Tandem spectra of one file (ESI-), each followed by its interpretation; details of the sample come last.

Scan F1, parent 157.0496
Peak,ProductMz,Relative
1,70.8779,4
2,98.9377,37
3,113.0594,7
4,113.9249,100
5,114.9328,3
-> Reads as inorganic or metal-containing ion. (p = 0.80) The spectrum may be mixed. RT = 15.1 min Energy setting: 21.5.

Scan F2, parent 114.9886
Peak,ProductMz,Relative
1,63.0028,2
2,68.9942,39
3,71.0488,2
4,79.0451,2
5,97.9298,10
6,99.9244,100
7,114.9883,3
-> Reads as inorganic or metal-containing ion. This scan alone may not settle the call. (p = 0.78) The spectrum may be mixed. RT = 15.1 min Energy setting: 21.5.

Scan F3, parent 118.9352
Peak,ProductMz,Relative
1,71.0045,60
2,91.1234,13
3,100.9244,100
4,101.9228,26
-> Reads as inorganic or metal-containing ion. This scan alone may not settle the call. (p = 0.78) The spectrum may be mixed. RT = 15.1 min Energy setting: 21.5.

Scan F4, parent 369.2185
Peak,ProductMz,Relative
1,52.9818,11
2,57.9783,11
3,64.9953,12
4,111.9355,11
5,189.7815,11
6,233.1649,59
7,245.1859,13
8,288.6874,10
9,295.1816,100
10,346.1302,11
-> Best ion formula, uncertain: C22H29N2O3-. This scan alone may not settle the call. (p = 0.75). RT = 15.1 min Energy setting: 21.5.

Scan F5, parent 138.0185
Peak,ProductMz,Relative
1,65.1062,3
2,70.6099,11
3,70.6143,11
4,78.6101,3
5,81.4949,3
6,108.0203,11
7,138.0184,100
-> Reads as inorganic or metal-containing ion. This scan alone may not settle the call. (p = 0.78). RT = 15.1 min Energy setting: 21.5.

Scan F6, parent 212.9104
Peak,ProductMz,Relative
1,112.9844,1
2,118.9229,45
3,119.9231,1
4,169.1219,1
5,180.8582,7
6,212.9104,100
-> Reads as inorganic or metal-containing ion. (p = 0.80). RT = 15.1 min Energy setting: 21.5.

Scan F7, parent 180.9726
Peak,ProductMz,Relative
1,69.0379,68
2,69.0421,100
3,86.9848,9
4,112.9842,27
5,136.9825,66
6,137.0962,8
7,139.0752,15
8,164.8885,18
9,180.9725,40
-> Reads as inorganic or metal-containing ion. This scan alone may not settle the call. (p = 0.78) The spectrum may be mixed. RT = 15.1 min Energy setting: 21.5.

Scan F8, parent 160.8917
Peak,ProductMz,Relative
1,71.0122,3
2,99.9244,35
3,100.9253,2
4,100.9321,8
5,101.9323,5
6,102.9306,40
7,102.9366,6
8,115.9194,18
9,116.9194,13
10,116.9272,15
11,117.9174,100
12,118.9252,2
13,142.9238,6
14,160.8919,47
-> Reads as inorganic or metal-containing ion. (p = 0.80) The spectrum may be mixed. RT = 15.1 min Energy setting: 21.5.

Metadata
Organism: Solanum lycopersicum
Instrument: Thermo Q Exactive Plus Orbitrap
Method: C30 reversed phase, negative mode
Treatment: control (no waterlogging)
Strain: Moneymaker
Material: roots
Extract: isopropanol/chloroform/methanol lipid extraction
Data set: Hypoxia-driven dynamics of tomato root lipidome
